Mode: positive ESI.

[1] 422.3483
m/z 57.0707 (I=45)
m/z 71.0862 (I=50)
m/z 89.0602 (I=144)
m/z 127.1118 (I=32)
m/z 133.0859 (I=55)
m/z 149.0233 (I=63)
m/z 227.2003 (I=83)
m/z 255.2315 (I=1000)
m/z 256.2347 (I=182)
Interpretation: Fragments with one fitting formula: 89.0602 C4H9O2+. RT = 1970 s

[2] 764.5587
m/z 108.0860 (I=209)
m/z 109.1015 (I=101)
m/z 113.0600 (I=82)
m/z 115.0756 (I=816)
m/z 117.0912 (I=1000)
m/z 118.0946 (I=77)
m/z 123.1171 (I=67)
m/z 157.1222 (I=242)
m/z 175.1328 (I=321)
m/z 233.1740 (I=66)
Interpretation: Fragments with one fitting formula: 123.1171 C9H15+, 115.0756 C6H11O2+, 113.0600 C6H9O2+, 109.1015 C8H13+. RT = 1969 s

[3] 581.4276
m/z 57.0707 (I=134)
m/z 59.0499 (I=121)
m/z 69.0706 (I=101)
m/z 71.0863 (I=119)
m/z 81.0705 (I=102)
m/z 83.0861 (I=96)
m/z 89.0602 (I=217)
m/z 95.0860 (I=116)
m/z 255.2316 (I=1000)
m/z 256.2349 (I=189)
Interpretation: Fragments with one fitting formula: 95.0860 C7H11+, 89.0602 C4H9O2+, 83.0861 C6H11+, 81.0705 C6H9+, 71.0863 C5H11+, 69.0706 C5H9+, 59.0499 C3H7O+, 57.0707 C4H9+. Commonly read as 89.0602 (polyethylene glycol unit), though other structures fit. RT = 1970 s

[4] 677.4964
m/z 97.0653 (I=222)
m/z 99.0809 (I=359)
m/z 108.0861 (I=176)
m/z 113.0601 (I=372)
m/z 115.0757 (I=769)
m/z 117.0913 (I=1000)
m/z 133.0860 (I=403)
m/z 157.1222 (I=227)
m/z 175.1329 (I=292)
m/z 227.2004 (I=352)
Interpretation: Fragments with one fitting formula: 117.0913 C6H13O2+, 115.0757 C6H11O2+, 113.0601 C6H9O2+, 99.0809 C6H11O+, 97.0653 C6H9O+. RT = 1967 s

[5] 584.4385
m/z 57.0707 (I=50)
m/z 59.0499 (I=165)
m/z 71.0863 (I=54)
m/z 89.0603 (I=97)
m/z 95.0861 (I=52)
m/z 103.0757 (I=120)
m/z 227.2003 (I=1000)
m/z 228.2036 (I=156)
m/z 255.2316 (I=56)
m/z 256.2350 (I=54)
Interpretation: Fragments with one fitting formula: 103.0757 C5H11O2+, 95.0861 C7H11+, 89.0603 C4H9O2+, 71.0863 C5H11+, 59.0499 C3H7O+, 57.0707 C4H9+. RT = 1966 s

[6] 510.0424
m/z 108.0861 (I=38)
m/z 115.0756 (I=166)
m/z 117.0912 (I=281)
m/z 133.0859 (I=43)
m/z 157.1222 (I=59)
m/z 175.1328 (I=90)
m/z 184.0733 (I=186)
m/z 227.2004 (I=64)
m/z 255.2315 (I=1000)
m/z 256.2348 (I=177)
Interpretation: Fragments with one fitting formula: 117.0912 C6H13O2+, 115.0756 C6H11O2+. RT = 1970 s

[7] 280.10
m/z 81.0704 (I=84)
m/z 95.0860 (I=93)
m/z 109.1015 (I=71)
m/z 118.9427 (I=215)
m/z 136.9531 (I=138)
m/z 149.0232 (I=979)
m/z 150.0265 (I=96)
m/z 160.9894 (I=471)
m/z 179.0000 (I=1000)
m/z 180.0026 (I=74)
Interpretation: Fragments with one fitting formula: 109.1015 C8H13+, 95.0860 C7H11+, 81.0704 C6H9+. RT = 1964 s

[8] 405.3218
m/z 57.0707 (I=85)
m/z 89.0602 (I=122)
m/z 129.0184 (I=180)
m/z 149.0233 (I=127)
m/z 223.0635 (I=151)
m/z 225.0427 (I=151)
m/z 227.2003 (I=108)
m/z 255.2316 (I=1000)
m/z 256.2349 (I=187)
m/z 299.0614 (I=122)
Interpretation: Fragments with one fitting formula: 89.0602 C4H9O2+, 57.0707 C4H9+. RT = 1965 s

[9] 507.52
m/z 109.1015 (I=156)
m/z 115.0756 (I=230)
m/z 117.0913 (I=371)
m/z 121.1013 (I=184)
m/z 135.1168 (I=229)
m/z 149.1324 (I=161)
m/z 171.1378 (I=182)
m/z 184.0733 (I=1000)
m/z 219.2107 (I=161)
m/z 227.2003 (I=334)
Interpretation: Fragments with one fitting formula: 135.1168 C10H15+, 121.1013 C9H13+, 117.0913 C6H13O2+, 115.0756 C6H11O2+, 109.1015 C8H13+. RT = 1969 s

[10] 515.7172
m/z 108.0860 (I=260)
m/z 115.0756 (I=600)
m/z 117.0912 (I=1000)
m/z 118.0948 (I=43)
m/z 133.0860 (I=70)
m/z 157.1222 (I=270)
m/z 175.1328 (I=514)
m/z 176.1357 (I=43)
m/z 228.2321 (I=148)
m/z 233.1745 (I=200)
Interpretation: Fragments with one fitting formula: 117.0912 C6H13O2+, 115.0756 C6H11O2+. RT = 1971 s

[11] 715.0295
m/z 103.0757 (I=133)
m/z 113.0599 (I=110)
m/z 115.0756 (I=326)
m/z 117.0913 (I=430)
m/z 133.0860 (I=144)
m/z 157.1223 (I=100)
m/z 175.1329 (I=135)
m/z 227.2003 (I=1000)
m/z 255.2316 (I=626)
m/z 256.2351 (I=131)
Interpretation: Fragments with one fitting formula: 117.0913 C6H13O2+, 115.0756 C6H11O2+, 103.0757 C5H11O2+. RT = 1971 s

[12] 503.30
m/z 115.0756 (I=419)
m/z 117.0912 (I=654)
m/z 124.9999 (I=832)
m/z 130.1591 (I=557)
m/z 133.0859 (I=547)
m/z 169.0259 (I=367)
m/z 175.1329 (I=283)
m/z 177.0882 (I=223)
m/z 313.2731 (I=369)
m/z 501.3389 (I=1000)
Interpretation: Fragments with one fitting formula: 130.1591 C8H20N+, 115.0756 C6H11O2+. RT = 1970 s

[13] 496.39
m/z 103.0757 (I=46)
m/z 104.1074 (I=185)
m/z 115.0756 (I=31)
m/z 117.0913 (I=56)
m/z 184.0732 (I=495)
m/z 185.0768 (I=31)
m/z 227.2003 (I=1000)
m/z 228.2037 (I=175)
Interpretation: Fragments with one fitting formula: 117.0913 C6H13O2+, 104.1074 C5H14NO+. Commonly read as 104.1074 (choline), though other structures fit. RT = 1968 s

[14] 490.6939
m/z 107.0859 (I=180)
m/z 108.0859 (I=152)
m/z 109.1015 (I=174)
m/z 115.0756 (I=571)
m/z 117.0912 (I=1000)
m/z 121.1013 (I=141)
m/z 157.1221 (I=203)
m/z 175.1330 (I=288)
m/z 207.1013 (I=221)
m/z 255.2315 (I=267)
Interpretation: Fragments with one fitting formula: 121.1013 C9H13+, 115.0756 C6H11O2+, 109.1015 C8H13+, 107.0859 C8H11+. RT = 1971 s

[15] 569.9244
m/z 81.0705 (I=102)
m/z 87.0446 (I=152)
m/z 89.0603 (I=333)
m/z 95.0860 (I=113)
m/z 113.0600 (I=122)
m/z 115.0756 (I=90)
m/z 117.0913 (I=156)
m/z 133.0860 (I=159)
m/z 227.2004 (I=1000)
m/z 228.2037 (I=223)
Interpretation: Fragments with one fitting formula: 117.0913 C6H13O2+, 115.0756 C6H11O2+, 113.0600 C6H9O2+, 95.0860 C7H11+, 89.0603 C4H9O2+, 87.0446 C4H7O2+, 81.0705 C6H9+. Commonly read as 89.0603 (polyethylene glycol unit), though other structures fit. RT = 1963 s

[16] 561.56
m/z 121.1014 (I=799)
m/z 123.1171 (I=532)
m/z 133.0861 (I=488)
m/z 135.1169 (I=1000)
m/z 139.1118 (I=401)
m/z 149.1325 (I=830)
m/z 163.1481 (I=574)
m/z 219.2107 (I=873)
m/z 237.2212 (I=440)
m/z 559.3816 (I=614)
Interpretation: Fragments with one fitting formula: 163.1481 C12H19+, 149.1325 C11H17+, 135.1169 C10H15+, 123.1171 C9H15+, 121.1014 C9H13+. RT = 1967 s

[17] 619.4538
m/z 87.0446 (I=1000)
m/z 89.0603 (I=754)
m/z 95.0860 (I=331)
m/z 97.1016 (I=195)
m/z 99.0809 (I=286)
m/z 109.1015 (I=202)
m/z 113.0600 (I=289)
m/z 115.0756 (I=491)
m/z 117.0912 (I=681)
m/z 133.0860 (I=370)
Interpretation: Fragments with one fitting formula: 115.0756 C6H11O2+, 113.0600 C6H9O2+, 109.1015 C8H13+, 99.0809 C6H11O+, 97.1016 C7H13+, 95.0860 C7H11+, 89.0603 C4H9O2+, 87.0446 C4H7O2+. Commonly read as 89.0603 (polyethylene glycol unit), though other structures fit. RT = 1964 s

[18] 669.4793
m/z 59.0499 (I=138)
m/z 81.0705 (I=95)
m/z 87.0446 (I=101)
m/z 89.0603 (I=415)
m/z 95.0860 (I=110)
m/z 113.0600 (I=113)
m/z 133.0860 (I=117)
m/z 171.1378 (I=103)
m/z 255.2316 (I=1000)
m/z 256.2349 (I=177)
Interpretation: Fragments with one fitting formula: 113.0600 C6H9O2+, 95.0860 C7H11+, 89.0603 C4H9O2+, 87.0446 C4H7O2+, 81.0705 C6H9+, 59.0499 C3H7O+. Commonly read as 89.0603 (polyethylene glycol unit), though other structures fit. RT = 1966 s

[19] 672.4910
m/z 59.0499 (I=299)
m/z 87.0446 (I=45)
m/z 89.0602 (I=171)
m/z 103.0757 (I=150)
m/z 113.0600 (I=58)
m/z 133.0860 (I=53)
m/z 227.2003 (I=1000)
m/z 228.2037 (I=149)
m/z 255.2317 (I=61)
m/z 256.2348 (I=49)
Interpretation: Fragments with one fitting formula: 113.0600 C6H9O2+, 103.0757 C5H11O2+, 89.0602 C4H9O2+, 59.0499 C3H7O+. Commonly read as 89.0602 (polyethylene glycol unit), though other structures fit. RT = 1965 s

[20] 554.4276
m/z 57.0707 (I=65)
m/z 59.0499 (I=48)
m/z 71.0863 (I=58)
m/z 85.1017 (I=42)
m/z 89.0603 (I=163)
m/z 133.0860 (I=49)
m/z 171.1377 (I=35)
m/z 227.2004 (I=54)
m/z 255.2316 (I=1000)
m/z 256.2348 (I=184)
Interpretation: Fragments with one fitting formula: 89.0603 C4H9O2+, 71.0863 C5H11+, 57.0707 C4H9+. Commonly read as 89.0603 (polyethylene glycol unit), though other structures fit. RT = 1963 s

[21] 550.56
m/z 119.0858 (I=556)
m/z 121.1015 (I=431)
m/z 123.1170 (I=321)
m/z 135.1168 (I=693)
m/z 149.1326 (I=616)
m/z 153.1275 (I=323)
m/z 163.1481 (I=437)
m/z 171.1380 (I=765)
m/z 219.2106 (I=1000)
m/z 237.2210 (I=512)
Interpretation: Fragments with one fitting formula: 163.1481 C12H19+, 149.1326 C11H17+, 135.1168 C10H15+, 123.1170 C9H15+, 121.1015 C9H13+, 119.0858 C9H11+. RT = 1966 s

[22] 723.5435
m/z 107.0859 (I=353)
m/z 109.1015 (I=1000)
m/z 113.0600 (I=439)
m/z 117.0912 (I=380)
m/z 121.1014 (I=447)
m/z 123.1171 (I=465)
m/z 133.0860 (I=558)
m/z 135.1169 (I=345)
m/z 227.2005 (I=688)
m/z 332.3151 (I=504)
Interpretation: Fragments with one fitting formula: 135.1169 C10H15+, 123.1171 C9H15+, 121.1014 C9H13+, 113.0600 C6H9O2+, 109.1015 C8H13+, 107.0859 C8H11+. RT = 1965 s

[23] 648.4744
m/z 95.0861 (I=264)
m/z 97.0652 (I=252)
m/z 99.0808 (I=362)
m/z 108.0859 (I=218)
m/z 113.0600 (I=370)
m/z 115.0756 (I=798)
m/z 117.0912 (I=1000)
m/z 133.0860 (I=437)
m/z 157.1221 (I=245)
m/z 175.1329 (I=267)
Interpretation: Fragments with one fitting formula: 117.0912 C6H13O2+, 115.0756 C6H11O2+, 113.0600 C6H9O2+, 99.0808 C6H11O+, 97.0652 C6H9O+, 95.0861 C7H11+. RT = 1971 s

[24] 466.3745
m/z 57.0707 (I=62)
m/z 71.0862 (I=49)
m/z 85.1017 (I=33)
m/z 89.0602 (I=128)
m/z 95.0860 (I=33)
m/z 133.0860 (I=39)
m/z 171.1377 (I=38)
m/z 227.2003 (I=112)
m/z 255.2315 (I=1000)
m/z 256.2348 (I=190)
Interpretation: Fragments with one fitting formula: 89.0602 C4H9O2+, 57.0707 C4H9+. RT = 1966 s

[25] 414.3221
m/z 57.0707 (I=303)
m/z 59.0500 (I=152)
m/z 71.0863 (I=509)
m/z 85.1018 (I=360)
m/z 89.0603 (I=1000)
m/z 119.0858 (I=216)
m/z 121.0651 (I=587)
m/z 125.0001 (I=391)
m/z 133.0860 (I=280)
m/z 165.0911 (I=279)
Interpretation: Fragments with one fitting formula: 121.0651 C8H9O+, 119.0858 C9H11+, 89.0603 C4H9O2+, 85.1018 C6H13+, 71.0863 C5H11+, 59.0500 C3H7O+, 57.0707 C4H9+. Commonly read as 89.0603 (polyethylene glycol unit), though other structures fit. RT = 1964 s

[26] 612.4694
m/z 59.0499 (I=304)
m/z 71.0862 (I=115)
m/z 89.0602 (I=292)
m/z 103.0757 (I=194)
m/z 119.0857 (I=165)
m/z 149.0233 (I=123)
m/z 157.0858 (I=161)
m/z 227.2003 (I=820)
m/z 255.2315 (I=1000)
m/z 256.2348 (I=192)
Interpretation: Fragments with one fitting formula: 119.0857 C9H11+, 103.0757 C5H11O2+, 89.0602 C4H9O2+, 71.0862 C5H11+, 59.0499 C3H7O+. Commonly read as 89.0602 (polyethylene glycol unit), though other structures fit. RT = 1969 s

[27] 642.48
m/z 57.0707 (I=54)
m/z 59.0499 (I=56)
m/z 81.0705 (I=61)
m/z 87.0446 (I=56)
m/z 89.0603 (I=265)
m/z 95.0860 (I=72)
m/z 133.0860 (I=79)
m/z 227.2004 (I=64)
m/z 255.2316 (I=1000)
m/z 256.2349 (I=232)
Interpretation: Fragments with one fitting formula: 95.0860 C7H11+, 89.0603 C4H9O2+, 87.0446 C4H7O2+, 81.0705 C6H9+, 59.0499 C3H7O+, 57.0707 C4H9+. Commonly read as 89.0603 (polyethylene glycol unit), though other structures fit. RT = 1971 s

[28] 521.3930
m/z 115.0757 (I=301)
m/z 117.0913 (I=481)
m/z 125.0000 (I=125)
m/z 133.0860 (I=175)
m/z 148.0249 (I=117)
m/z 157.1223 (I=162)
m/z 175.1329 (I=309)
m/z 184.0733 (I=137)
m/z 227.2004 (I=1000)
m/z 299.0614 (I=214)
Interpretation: Fragments with one fitting formula: 117.0913 C6H13O2+, 115.0757 C6H11O2+. RT = 1967 s

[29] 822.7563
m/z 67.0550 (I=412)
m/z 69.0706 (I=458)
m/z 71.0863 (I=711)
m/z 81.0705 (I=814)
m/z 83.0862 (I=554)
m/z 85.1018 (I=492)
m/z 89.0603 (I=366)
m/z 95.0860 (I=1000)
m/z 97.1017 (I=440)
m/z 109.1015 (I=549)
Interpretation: Fragments with one fitting formula: 109.1015 C8H13+, 97.1017 C7H13+, 95.0860 C7H11+, 89.0603 C4H9O2+, 85.1018 C6H13+, 83.0862 C6H11+, 81.0705 C6H9+, 71.0863 C5H11+, 69.0706 C5H9+, 67.0550 C5H7+. Commonly read as 89.0603 (polyethylene glycol unit), though other structures fit. RT = 1964 s

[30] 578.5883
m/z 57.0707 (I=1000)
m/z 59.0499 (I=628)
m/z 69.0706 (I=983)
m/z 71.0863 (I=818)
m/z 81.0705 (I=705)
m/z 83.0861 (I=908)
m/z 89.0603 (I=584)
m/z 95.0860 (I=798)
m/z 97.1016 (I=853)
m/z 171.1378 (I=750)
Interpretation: Fragments with one fitting formula: 97.1016 C7H13+, 95.0860 C7H11+, 89.0603 C4H9O2+, 83.0861 C6H11+, 81.0705 C6H9+, 71.0863 C5H11+, 69.0706 C5H9+, 59.0499 C3H7O+, 57.0707 C4H9+. Commonly read as 89.0603 (polyethylene glycol unit), though other structures fit. RT = 1969 s

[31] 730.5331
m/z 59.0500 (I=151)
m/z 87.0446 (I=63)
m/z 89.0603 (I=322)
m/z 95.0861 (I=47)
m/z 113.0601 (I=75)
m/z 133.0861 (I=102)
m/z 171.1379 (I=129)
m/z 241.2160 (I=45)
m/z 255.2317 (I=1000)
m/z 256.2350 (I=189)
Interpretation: Fragments with one fitting formula: 113.0601 C6H9O2+, 89.0603 C4H9O2+, 87.0446 C4H7O2+, 59.0500 C3H7O+. Commonly read as 89.0603 (polyethylene glycol unit), though other structures fit. RT = 1965 s

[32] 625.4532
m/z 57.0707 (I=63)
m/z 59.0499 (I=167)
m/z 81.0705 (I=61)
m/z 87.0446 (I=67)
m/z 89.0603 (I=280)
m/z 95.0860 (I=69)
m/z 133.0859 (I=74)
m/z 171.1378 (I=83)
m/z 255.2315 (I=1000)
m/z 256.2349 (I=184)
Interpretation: Fragments with one fitting formula: 95.0860 C7H11+, 89.0603 C4H9O2+, 87.0446 C4H7O2+, 81.0705 C6H9+, 59.0499 C3H7O+, 57.0707 C4H9+. Commonly read as 89.0603 (polyethylene glycol unit), though other structures fit. RT = 1969 s

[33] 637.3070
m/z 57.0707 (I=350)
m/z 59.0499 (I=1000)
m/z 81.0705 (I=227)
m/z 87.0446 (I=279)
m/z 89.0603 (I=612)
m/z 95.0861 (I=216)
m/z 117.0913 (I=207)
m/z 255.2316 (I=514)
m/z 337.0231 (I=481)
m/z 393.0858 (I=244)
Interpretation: Fragments with one fitting formula: 117.0913 C6H13O2+, 95.0861 C7H11+, 89.0603 C4H9O2+, 87.0446 C4H7O2+, 81.0705 C6H9+, 59.0499 C3H7O+, 57.0707 C4H9+. Commonly read as 89.0603 (polyethylene glycol unit), though other structures fit. RT = 1970 s

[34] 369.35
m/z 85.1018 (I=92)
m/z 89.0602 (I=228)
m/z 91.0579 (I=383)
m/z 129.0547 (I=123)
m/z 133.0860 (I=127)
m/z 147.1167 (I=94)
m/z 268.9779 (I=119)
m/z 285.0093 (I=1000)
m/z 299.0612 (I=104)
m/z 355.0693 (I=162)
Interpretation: Likely siloxane background ion. This scan alone may not settle the call. Estimated probability 0.93. RT = 1970 s

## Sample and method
Species: Theonella swinhoei
Acquired on: Q Exactive
Preparation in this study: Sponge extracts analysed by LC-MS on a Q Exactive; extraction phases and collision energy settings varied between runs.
Project: Theonella swinhoei (white chemotype)
Accession: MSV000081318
